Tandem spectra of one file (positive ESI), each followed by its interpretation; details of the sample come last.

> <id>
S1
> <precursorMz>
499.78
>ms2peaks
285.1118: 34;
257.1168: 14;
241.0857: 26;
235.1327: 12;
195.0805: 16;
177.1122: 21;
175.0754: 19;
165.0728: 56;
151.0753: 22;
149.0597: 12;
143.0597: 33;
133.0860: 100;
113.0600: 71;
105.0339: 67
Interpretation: By mass alone: 113.0600 C6H9O2+. RT = 11.7 min

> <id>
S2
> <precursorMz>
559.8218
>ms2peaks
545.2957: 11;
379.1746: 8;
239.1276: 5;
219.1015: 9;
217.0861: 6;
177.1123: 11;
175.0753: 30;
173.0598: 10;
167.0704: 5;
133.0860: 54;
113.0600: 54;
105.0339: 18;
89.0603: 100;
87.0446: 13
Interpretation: By mass alone: 113.0600 C6H9O2+, 89.0603 C4H9O2+, 87.0446 C4H7O2+. Possible markers: 89.0603 (polyethylene glycol unit). RT = 11.7 min

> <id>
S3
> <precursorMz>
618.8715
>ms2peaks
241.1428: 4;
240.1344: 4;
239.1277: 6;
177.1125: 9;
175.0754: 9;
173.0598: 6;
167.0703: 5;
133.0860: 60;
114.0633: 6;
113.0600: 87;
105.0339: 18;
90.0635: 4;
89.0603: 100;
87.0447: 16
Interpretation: By mass alone: 113.0600 C6H9O2+, 89.0603 C4H9O2+, 87.0447 C4H7O2+. Possible markers: 89.0603 (polyethylene glycol unit). RT = 11.7 min

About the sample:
Source: Theonella swinhoei
Acquired on: Q Exactive
Preparation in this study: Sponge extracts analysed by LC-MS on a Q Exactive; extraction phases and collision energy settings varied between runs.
Project: Theonella swinhoei (white chemotype)
